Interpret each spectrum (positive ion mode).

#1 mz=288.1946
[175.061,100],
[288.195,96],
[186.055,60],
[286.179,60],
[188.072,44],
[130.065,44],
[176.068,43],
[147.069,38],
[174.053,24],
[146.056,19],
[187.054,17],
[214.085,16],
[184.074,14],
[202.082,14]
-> Tentative composition C18H26NO2+. RT 615 s.

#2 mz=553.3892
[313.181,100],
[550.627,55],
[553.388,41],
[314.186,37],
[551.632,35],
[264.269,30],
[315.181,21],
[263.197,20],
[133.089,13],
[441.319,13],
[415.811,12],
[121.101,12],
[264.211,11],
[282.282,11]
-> Tentative composition C30H58NaO5S+. This scan alone may not settle the call. RT 650 s.

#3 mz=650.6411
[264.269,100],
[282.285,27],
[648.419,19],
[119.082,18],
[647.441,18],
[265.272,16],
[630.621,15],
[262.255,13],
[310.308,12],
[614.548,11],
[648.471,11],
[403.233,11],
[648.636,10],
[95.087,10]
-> Probably Cer 42:1;O2, C42H83NO3, as [M+H]+. RT 636 s.

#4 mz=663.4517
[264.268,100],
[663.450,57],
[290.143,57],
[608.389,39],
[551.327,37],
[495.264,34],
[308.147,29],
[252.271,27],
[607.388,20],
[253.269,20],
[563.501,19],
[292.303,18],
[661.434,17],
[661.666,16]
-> Composition C42H64O4P+; not identified further. This scan alone may not settle the call. Much of the strong signal is not assigned to this ion. RT 614 s.

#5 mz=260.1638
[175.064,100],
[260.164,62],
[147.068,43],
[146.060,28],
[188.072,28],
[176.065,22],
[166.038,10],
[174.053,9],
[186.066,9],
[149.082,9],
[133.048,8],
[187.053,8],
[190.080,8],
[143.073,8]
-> Likely 2-heptyl-3-hydroxy-4(1H)-Quinolone, CCCCCCCc1nc2ccccc2c(O)c1O or a close isomer (C16H21NO2, [M+H]+). (p = 0.74). RT 642 s.
Fragment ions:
  146.060: C9H8NO+
  188.072: C11H10NO2+ loss of C5H12
  260.164: precursor
Chance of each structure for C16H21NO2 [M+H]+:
  2-heptyl-3-hydroxy-4(1H)-Quinolone, CCCCCCCc1nc2ccccc2c(O)c1O: 43%
  none of these: 57%

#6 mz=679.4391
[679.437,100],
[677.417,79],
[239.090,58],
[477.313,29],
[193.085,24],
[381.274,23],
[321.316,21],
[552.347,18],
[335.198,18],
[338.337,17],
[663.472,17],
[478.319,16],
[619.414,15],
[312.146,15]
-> Neutral losses: C2H4O2 to 619.414. RT 601 s.

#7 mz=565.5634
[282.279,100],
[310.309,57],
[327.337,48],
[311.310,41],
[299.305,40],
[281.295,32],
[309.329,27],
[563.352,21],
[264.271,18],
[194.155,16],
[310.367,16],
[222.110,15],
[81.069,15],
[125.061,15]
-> Tentatively N-[2-(hexadecanoylamino)ethyl]octadecanamide, CCCCCCCCCCCCCCCCCC(=O)NCCNC(=O)CCCCCCCCCCCCCCC or a related isomer (C36H72N2O2, [M+H]+). This scan alone may not settle the call. (p = 0.68). RT 611 s.
Fragment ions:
  81.069: C6H9+
  194.155: C12H20NO+
  264.271: C18H34N+
  281.295: C18H37N2+
  282.279: C18H36NO+
  299.305: C18H39N2O+
  309.329: C20H41N2+
  310.309: C20H40NO+
  327.337: C20H43N2O+
Chance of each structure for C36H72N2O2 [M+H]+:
  N-[2-(hexadecanoylamino)ethyl]octadecanamide, CCCCCCCCCCCCCCCCCC(=O)NCCNC(=O)CCCCCCCCCCCCCCC: 68%
  none of these: 32%

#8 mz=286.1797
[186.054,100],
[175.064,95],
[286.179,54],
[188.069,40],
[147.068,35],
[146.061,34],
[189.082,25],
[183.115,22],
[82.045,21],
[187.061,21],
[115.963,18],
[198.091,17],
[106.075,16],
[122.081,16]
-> Ion C18H24NO2+, likely [M+H]+ of C18H23NO2; structure open. (p = 0.80). RT 592 s.
Fragment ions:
  146.061: C9H8NO+
  183.115: C14H15+
  186.054: C11H8NO2+
  188.069: C11H10NO2+ loss of C7H14
  198.091: C13H12NO+ loss of C5H12O
  286.179: precursor
Chance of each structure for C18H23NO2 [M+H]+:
  1-hydroxy-2-(non-1-en-1-yl)quinolin-4-one, CCCCCCCC=Cc1cc(=O)c2ccccc2n1O: 15%
  none of these: 85%

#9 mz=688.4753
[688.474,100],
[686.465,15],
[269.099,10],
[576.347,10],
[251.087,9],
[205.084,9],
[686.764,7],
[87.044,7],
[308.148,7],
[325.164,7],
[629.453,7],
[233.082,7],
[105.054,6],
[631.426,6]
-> By mass alone: 105.054 C4H9O3+, 87.044 C4H7O2+. RT 611 s.

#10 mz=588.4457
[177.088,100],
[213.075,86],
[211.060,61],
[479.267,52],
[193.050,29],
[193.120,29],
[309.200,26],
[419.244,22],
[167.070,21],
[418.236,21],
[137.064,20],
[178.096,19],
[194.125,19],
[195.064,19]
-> Composition C32H62NO8+; not identified further. This ion alone may not settle the call. Much of the strong signal is not assigned to this ion. RT 610 s.

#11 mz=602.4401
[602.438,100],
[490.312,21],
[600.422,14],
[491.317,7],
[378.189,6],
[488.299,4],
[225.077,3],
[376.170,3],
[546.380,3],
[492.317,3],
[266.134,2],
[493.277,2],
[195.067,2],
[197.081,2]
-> Tentative composition C34H61NNaO6+. (p = 0.50). RT 622 s.
Fragment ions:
  195.067: C10H11O4+
  197.081: C10H13O4+
  225.077: C11H13O5+
  376.170: C18H27NNaO6+
  378.189: C18H29NNaO6+
  488.299: C26H43NNaO6+
  490.312: C26H45NNaO6+
  546.380: C30H53NNaO6+ loss of C4H8
  602.438: precursor

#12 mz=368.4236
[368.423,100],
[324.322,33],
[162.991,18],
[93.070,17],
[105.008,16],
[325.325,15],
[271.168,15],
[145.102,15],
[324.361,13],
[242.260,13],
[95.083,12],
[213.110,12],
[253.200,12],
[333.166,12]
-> Tentative composition C25H54N+. This scan alone may not settle the call. Much of the strong signal is not assigned to this ion. RT 627 s.

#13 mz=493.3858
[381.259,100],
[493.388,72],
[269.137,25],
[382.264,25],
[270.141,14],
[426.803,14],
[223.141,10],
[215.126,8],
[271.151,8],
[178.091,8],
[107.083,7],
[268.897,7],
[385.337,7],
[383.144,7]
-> Ion C28H54NaO5+, likely [M+Na]+ of C28H54O5; structure open. This scan alone may not settle the call. (p = 0.78). RT 681 s.
Fragment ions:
  215.126: C9H20NaO4+
  271.151: C12H24NaO5+
  381.259: C20H38NaO5+
  493.388: precursor
Chance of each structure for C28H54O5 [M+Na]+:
  2-ethylhexyl 6-[6-(2-ethylhexoxy)-6-oxohexoxy]hexanoate, CCCCC(CC)COC(=O)CCCCCOCCCCCC(=O)OCC(CC)CCCC: 17%
  none of these: 83%

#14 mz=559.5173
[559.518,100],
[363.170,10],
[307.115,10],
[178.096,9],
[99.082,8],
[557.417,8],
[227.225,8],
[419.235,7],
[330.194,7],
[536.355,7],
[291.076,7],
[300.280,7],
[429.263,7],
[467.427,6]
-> Composition C34H68N2NaO2+; not identified further. This ion alone may not settle the call. RT 627 s.

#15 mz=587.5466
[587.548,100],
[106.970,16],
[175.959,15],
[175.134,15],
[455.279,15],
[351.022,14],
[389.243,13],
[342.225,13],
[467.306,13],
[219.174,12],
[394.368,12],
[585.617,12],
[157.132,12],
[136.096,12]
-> Composition C36H72N2NaO2+; not identified further. This ion alone may not settle the call. Much of the strong signal is not assigned to this ion. RT 651 s.

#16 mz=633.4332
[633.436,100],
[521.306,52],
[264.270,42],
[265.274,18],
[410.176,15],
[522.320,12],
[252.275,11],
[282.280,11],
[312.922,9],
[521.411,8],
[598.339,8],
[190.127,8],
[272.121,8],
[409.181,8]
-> Tentative composition C35H62NaO8+. This ion alone may not settle the call. RT 646 s.

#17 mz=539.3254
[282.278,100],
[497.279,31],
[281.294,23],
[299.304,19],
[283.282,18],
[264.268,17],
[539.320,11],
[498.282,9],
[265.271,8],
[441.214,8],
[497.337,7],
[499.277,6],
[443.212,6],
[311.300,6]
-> Tentative composition C31H49NaO4P+. This ion alone may not settle the call. Much of the strong signal is not assigned to this ion. RT 624 s.

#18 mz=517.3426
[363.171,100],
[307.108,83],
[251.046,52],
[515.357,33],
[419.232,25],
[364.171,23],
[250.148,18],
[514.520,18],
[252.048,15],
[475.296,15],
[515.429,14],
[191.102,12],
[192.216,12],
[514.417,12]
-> Ion C31H50O4P+, likely [M+H]+ of C31H49O4P; structure open. This scan alone may not settle the call. (p = 0.88). RT 621 s.
Fragment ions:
  251.046: C12H12O4P+
  307.108: C16H20O4P+
  363.171: C20H28O4P+
  419.232: C24H36O4P+ loss of C7H14
  475.296: C28H44O4P+ loss of C3H6
Chance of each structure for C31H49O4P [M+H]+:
  CC(C)OP(=O)(Oc1ccc(C(C)(C)C)cc1C(C)(C)C)Oc1ccc(C(C)(C)C)cc1C(C)(C)C (in silico): 13%
  CCCOP(=O)(Oc1ccc(C(C)(C)C)cc1C(C)(C)C)Oc1ccc(C(C)(C)C)cc1C(C)(C)C (in silico): 6%
  none of these: 81%

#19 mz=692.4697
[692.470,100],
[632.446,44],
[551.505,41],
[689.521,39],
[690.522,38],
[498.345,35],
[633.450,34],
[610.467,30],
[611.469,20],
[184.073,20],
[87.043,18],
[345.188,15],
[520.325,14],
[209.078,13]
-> Neutral losses: C2H4O2 to 632.446. By mass alone: 87.043 C4H7O2+. RT 598 s.

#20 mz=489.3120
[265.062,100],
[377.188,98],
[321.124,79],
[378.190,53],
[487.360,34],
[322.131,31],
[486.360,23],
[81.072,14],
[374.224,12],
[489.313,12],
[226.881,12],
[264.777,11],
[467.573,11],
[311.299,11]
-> Ion C29H46O4P+, likely [M+H]+ of C29H45O4P; structure open. This scan alone may not settle the call. (p = 0.89). RT 595 s.
Fragment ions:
  265.062: C13H14O4P+
  321.124: C17H22O4P+
  377.188: C21H30O4P+
  489.313: precursor
Chance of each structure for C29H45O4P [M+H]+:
  bis(2,4-ditert-butylphenyl) methyl phosphate, COP(=O)(Oc1ccc(C(C)(C)C)cc1C(C)(C)C)Oc1ccc(C(C)(C)C)cc1C(C)(C)C: 30%
  Cc1cc(C(C)(C)C)c(OP(=O)(O)Oc2ccc(C(C)(C)C)cc2C(C)(C)C)c(C(C)(C)C)c1 (in silico): 7%
  none of these: 63%

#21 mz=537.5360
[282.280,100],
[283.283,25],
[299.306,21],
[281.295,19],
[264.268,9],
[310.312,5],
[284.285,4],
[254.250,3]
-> Tentatively N-[2-(hexadecanoylamino)ethyl]hexadecanamide, CCCCCCCCCCCCCCCC(=O)NCCNC(=O)CCCCCCCCCCCCCCC or a related isomer (C34H68N2O2, [M+H]+). Class: Fatty Acyls. (p = 0.67). RT 632 s.
Fragment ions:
  264.268: C18H34N+
  281.295: C18H37N2+
  282.280: C18H36NO+
  299.306: C18H39N2O+
  310.312: C20H40NO+
Chance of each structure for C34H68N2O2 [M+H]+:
  N-[2-(hexadecanoylamino)ethyl]hexadecanamide, CCCCCCCCCCCCCCCC(=O)NCCNC(=O)CCCCCCCCCCCCCCC: 67%
  none of these: 33%

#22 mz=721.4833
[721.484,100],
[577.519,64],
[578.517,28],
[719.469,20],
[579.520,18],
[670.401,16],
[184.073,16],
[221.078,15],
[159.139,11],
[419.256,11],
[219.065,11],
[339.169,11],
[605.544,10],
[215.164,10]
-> Tentative composition C39H71NaO8P+. This ion alone may not settle the call. (p = 0.75). RT 642 s.
Fragment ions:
  159.139: C9H19O2+
  215.164: C12H23O3+
  219.065: C12H11O4+
  221.078: C10H14NaO4+
  339.169: C16H29NaO4P+
  721.484: precursor

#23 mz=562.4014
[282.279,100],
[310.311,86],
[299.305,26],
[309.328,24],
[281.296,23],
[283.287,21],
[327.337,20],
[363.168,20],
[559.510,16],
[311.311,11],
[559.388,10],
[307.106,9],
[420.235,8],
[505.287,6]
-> Tentative composition C33H57NO4P+. (p = 0.52). RT 623 s.
Fragment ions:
  282.279: C18H36NO+
  310.311: C20H40NO+
Chance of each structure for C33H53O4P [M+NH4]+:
  bis(2,4-ditert-butylphenyl) pentyl phosphate, CCCCCOP(=O)(Oc1ccc(C(C)(C)C)cc1C(C)(C)C)Oc1ccc(C(C)(C)C)cc1C(C)(C)C: 12%
  none of these: 88%

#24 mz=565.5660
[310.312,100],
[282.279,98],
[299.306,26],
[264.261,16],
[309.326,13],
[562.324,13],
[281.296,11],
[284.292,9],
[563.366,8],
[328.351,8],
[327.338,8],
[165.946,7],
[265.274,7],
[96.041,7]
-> Likely N-[2-(hexadecanoylamino)ethyl]octadecanamide, CCCCCCCCCCCCCCCCCC(=O)NCCNC(=O)CCCCCCCCCCCCCCC or a close isomer (C36H72N2O2, [M+H]+). (p = 0.75). RT 651 s.
Fragment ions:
  281.296: C18H37N2+
  282.279: C18H36NO+
  299.306: C18H39N2O+
  309.326: C20H41N2+
  310.312: C20H40NO+
  327.338: C20H43N2O+
Chance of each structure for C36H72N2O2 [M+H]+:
  N-[2-(hexadecanoylamino)ethyl]octadecanamide, CCCCCCCCCCCCCCCCCC(=O)NCCNC(=O)CCCCCCCCCCCCCCC: 75%
  none of these: 25%

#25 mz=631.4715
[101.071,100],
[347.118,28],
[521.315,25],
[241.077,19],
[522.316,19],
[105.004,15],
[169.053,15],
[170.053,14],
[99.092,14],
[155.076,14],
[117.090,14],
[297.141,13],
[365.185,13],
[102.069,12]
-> By mass alone: 101.071 C4H9N2O+, 99.092 C5H11N2+. RT 656 s.

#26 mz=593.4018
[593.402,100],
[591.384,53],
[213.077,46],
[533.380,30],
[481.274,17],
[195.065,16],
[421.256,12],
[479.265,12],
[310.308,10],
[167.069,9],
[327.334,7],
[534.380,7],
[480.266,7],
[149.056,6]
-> Composition C32H58NaO8+; not identified further. (p = 0.93). RT 609 s.
Fragment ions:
  149.056: C7H10NaO2+
  195.065: C10H11O4+
  213.077: C10H13O5+
  421.256: C22H38NaO6+
  479.265: C24H40NaO8+
  481.274: C24H42NaO8+
  533.380: C30H54NaO6+ loss of C2H4O2
  593.402: precursor

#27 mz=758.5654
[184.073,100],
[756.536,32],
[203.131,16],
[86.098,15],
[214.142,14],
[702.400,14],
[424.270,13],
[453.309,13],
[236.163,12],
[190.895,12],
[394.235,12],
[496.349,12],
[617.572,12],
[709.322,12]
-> Tentatively the lipid PC 34:2 (C42H80NO8P, [M+H]+). RT 644 s.

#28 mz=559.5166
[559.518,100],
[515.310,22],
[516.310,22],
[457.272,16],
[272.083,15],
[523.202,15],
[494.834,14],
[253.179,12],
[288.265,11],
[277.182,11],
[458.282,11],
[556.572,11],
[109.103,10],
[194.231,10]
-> Tentative composition C34H68N2NaO2+. This ion alone may not settle the call. RT 672 s.

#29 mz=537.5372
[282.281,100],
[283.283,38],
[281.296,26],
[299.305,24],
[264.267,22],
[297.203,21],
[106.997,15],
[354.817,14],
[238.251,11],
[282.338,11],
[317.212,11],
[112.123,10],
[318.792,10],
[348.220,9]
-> Tentative composition C34H69N2O2+. (p = 0.52). RT 657 s.
Fragment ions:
  238.251: C16H32N+
  264.267: C18H34N+
  281.296: C18H37N2+
  282.281: C18H36NO+
  299.305: C18H39N2O+
Chance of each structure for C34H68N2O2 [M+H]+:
  N-[2-(hexadecanoylamino)ethyl]hexadecanamide, CCCCCCCCCCCCCCCC(=O)NCCNC(=O)CCCCCCCCCCCCCCC: 29%
  none of these: 71%

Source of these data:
MS platform: maXis
Study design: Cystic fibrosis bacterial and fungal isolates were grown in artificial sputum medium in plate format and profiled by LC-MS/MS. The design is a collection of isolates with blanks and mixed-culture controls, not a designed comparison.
Sample: run type: blank
Study: CF Strains ASM Media
Tags: Cystic Fibrosis, isolates, pathogen
